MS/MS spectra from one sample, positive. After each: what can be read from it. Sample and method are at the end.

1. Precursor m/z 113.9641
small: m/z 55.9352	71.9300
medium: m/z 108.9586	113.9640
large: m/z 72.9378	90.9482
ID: Probably not a sample metabolite as such: iron adduct ion, FeC2H4NO+. Estimated probability 0.97. RT 166 s.

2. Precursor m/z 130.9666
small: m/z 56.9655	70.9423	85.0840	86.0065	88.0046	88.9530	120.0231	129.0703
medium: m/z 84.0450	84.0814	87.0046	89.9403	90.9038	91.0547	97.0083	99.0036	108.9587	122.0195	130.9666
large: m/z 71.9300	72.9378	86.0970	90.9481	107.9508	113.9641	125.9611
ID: Likely inorganic or metal-containing ion. Estimated probability 0.80. RT 177 s.

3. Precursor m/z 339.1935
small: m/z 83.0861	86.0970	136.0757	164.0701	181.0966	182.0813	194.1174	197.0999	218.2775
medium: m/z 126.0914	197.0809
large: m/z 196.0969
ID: By mass alone: 126.0914 C7H12NO+, 83.0861 C6H11+. No confident formula. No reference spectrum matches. RT 167 s.

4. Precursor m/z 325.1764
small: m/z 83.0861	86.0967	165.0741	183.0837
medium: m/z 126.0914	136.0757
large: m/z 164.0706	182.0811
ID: By mass alone: 136.0757 C8H10NO+, 126.0914 C7H12NO+, 83.0861 C6H11+. Ranked ion formulas (unconfirmed): C16H25N2O5+ 0.34. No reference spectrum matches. RT 170 s.

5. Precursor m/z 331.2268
small: m/z 109.1016 [C8H13+]	175.1127 [C12H15O+ loss of C9H16O2]	251.1788 [C19H23+ loss of C2H8O3]
medium: m/z 81.0704 [C6H9+]	95.0862 [C7H11+]	98.0968	105.0703 [C8H9+]	107.0860 [C8H11+]	117.1109	119.0855 [C9H11+]	121.1010 [C9H13+]	131.0857 [C10H11+]	133.1014 [C10H13+ loss of C11H18O3]	145.1010 [C11H13+ loss of C10H18O3]	147.1168 [C11H15+ loss of C10H16O3]	149.0599 [C9H9O2+ loss of C12H22O]	157.1013 [C12H13+ loss of C9H18O3]	159.1169 [C12H15+ loss of C9H16O3]	170.1542	183.1169 [C14H15+ loss of C7H16O3]	253.1951 [C19H25+ loss of C2H6O3]	277.1953 [C21H25+ loss of 3 H2O]	295.2062 [C21H27O+ loss of 2 H2O]	313.2158 [C21H29O2+ loss of H2O]
large: m/z 72.0815	116.1073	133.1336	331.2274 [C21H31O3+ (precursor)]
ID: C21H31O3+; most likely C21H30O3 as [M+H]+. No structure assigned. Estimated probability 0.74. RT 175 s.
Ranked candidates for C21H30O3 [M+H]+: Bezisterim, C#CC1(O)CCC2C3C(O)C=C4CC(O)CCC4(C)C3CCC21C 0.18; 16,17-Epoxypregnenolone, CC(=O)C12OC1CC1C3CC=C4CC(O)CCC4(C)C3CCC12C 0.10; C#CC1(O)C(O)CC2C3CC=C4CC(O)CCC4(C)C3CCC21C 0.06; C#CC1(O)CCC2C3CC=C4CC(O)CCC4(C)C3C(O)CC21C 0.04; not listed 0.62

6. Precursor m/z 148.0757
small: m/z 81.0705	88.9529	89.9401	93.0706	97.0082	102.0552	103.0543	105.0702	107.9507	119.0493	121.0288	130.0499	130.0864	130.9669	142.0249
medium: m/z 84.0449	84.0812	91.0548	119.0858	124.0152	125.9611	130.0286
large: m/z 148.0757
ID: Tentative composition C9H10NO+. RT 164 s.

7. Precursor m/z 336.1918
small: m/z 56.0503 [C3H6N+]	72.0810 [C4H10N+]	84.0449 [C4H6NO+]	136.0755 [C8H10NO+]	187.1440 [C9H19N2O2+ loss of C8H7NO2]	210.1130 [C11H16NO3+ loss of C6H10N2O]	216.1024 [C13H14NO2+ loss of C4H12N2O2]	248.0633
medium: m/z 74.0610 [C3H8NO+]	84.0815 [C5H10N+]	120.0812 [C8H10N+]	129.1025 [C6H13N2O+]	166.0862 [C9H12NO2+ loss of C8H14N2O2]	177.1026 [C10H13N2O+ loss of C7H13NO3]	223.1077 [C11H15N2O3+ loss of C6H11NO]	247.0869
large: m/z 86.0970 [C5H12N+]
ID: [M+H]+ of C17H25N3O4; a weak lead is Ile-Gly-Phe, CCC(C)C(N)C(=O)NCC(=O)NC(Cc1ccccc1)C(=O)O or something close to it. Estimated probability 0.55. RT 169 s.
Ranked candidates for C17H25N3O4 [M+H]+: Ile-Gly-Phe, CCC(C)C(N)C(=O)NCC(=O)NC(Cc1ccccc1)C(=O)O 0.55; Leu-Gly-Phe, CC(C)CC(N)C(=O)NCC(=O)NC(Cc1ccccc1)C(=O)O 0.15; not listed 0.30

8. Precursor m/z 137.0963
small: m/z 56.9654	69.0704 [C5H9+ loss of C4H4O]	88.9687	92.0581	96.0449	116.9736	119.0495
medium: m/z 55.0186 [C3H3O+ loss of C6H10]	55.9352	67.0549 [C5H7+ loss of C4H6O]	69.0342 [C4H5O+ loss of C5H8]	79.0548 [C6H7+ loss of C3H6O]	81.0705 [C6H9+ loss of C3H4O]	93.0704 [C7H9+ loss of C2H4O]	95.0499 [C6H7O+ loss of C3H6]	95.0859 [C7H11+ loss of C2H2O]	109.0650 [C7H9O+ loss of C2H4]	109.1016 [C8H13+ loss of CO]	114.9714	119.0858 [C9H11+ loss of H2O]
large: m/z 91.0547 [C7H7+ loss of C2H6O]	128.9510	137.0962 [C9H13O+ (precursor)]
ID: C9H13O+; most likely C9H12O as [M+H]+. No structure assigned. Estimated probability 0.83. RT 163 s.

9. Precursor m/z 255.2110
small: m/z 56.9655	69.0708 [C5H9+ loss of C14H18]	95.0858 [C7H11+ loss of C12H16]	104.8559	121.0284	135.1174 [C10H15+ loss of C9H12]	202.1699	203.1017
medium: m/z 81.0705 [C6H9+ loss of C13H18]	119.0863 [C9H11+ loss of C10H16]	145.1015 [C11H13+ loss of C8H14]	159.1166 [C12H15+ loss of C7H12]	173.1330 [C13H17+ loss of C6H10]
large: m/z 255.2106 [C19H27+ (precursor)]
ID: Tentative composition C19H27+. Estimated probability 0.55. RT 175 s.

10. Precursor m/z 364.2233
small: m/z 70.0653 [C4H8N+]	73.0848	84.0451 [C4H6NO+]	84.0818 [C5H10N+]	120.0809 [C8H10N+]	123.1179 [C9H15+]	166.0865 [C9H12NO2+ loss of C10H18N2O2]	249.9358	251.1798	311.2016	316.9014	329.2117	347.2206
medium: m/z 86.0970 [C5H12N+]	199.1442 [C10H19N2O2+ loss of C9H11NO2]	364.2184
large: m/z 72.0815 [C4H10N+]	171.1492 [C9H19N2O+ loss of C10H11NO3]
ID: Likely Val-Val-Phe, CC(C)C(N)C(=O)NC(C(=O)NC(Cc1ccccc1)C(=O)O)C(C)C or a close isomer (C19H29N3O4, [M+H]+). Estimated probability 0.74. RT 168 s.
Ranked candidates for C19H29N3O4 [M+H]+: Val-Val-Phe, CC(C)C(N)C(=O)NC(C(=O)NC(Cc1ccccc1)C(=O)O)C(C)C 0.74; not listed 0.26

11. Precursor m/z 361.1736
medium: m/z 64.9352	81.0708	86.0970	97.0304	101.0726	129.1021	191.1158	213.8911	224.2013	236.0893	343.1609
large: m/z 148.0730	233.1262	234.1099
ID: By mass alone: 86.0970 C5H12N+. Ranked ion formulas (unconfirmed): C17H26N2NaO5+ 0.43. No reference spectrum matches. RT 176 s.

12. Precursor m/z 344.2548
small: m/z 55.0551	69.0704	70.0659	83.0859	84.0815	87.1005	132.1019	170.0816	186.1684	188.0911	245.1874	326.1590
medium: m/z 213.1597 [C11H21N2O2+ loss of C6H13NO2]
large: m/z 72.0815 [C4H10N+]	86.0970 [C5H12N+]	185.1649 [C10H21N2O+ loss of C7H13NO3]
ID: [M+H]+ of C17H33N3O4; a weak lead is Val-Leu-Ile, CCC(C)C(NC(=O)C(CC(C)C)NC(=O)C(N)C(C)C)C(=O)O or something close to it. Estimated probability 0.52. RT 167 s.
Ranked candidates for C17H33N3O4 [M+H]+: Val-Ile-Ile, CCC(C)C(NC(=O)C(NC(=O)C(N)C(C)C)C(C)CC)C(=O)O 0.06; Val-Ile-Leu, CCC(C)C(NC(=O)C(N)C(C)C)C(=O)NC(CC(C)C)C(=O)O 0.04; Val-Leu-Ile, CCC(C)C(NC(=O)C(CC(C)C)NC(=O)C(N)C(C)C)C(=O)O 0.03; not listed 0.87

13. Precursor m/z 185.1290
small: m/z 56.9656	69.0705 [C5H9+ loss of C4H8N2O2]	72.0814 [C4H10N+ loss of C5H7NO2]	84.9602	87.1003	91.0548	117.0998	129.0700	157.1013	162.0075	165.1094	170.0724
medium: m/z 142.0777	157.1342 [C8H17N2O+ loss of CO]	185.1317
large: m/z 86.0970 [C5H12N+ loss of C4H5NO2]
ID: Ion formula C9H17N2O2+; adduct and structure open. A better scan would help confirm this. Estimated probability 0.98. RT 166 s.

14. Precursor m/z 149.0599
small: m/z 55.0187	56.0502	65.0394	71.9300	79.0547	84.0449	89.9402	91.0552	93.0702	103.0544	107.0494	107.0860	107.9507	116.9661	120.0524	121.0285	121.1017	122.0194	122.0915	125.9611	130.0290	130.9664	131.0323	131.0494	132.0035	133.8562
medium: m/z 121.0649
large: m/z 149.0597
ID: Ion formula C9H9O2+; adduct and structure open. RT 156 s.

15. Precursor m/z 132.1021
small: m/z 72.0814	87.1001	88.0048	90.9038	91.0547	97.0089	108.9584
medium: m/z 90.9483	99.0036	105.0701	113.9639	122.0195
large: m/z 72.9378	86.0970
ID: [M+H]+ of C6H13NO2; a weak lead is Leucine, CC(C)CC(N)C(=O)O or something close to it. Much of the strong signal is not assigned to this ion. RT 174 s.

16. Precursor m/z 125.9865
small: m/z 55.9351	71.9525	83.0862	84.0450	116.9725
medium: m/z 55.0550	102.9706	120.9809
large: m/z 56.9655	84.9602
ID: Probably not a sample metabolite as such: calcium adduct ion, CaC3H4NO2+. Estimated probability 0.65. RT 162 s.

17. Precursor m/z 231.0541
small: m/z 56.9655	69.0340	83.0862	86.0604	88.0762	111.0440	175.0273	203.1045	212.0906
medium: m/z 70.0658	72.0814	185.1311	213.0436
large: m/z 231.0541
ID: Likely metal adduct ion. A better scan would help confirm this. Estimated probability 0.93. RT 162 s.

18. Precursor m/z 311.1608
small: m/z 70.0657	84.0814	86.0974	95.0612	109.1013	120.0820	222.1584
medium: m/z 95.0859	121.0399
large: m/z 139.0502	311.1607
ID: Tentative composition C18H24NaO3+. This ion alone may not settle the call. Much of the strong signal is not assigned to this ion. RT 174 s.

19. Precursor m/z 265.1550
small: m/z 55.0550 [C4H7+]	75.0268	265.1542 [C14H21N2O3+ (precursor)]
medium: m/z 120.0810 [C8H10N+ loss of C6H11NO3]	166.0864 [C9H12NO2+ loss of C5H9NO]
large: m/z 72.0815 [C4H10N+ loss of C10H11NO3]
ID: Likely Valylphenylalanine, CC(C)C(N)C(=O)NC(Cc1ccccc1)C(=O)O or a close isomer (C14H20N2O3, [M+H]+). Estimated probability 0.86. RT 168 s.
Ranked candidates for C14H20N2O3 [M+H]+: Valylphenylalanine, CC(C)C(N)C(=O)NC(Cc1ccccc1)C(=O)O 0.42; not listed 0.58

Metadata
Source: Rattus norvegicus
Instrument: Q Exactive
Study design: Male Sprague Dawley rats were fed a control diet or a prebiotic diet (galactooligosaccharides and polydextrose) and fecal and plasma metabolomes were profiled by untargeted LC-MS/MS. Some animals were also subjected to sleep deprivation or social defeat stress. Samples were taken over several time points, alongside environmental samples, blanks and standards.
Treatment: prebiotic diet (GOS and polydextrose)
Time: time point 3
Strain: Sprague Dawley
Latitude and longitude as deposited: 42.06 N, 87.67 W
Method: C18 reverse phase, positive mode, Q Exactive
Extract: methanol-water methanol-water (1:1)
Material: feces
Sleep: sleep deprivation
Study: ONR Primary - Stool and Plasma
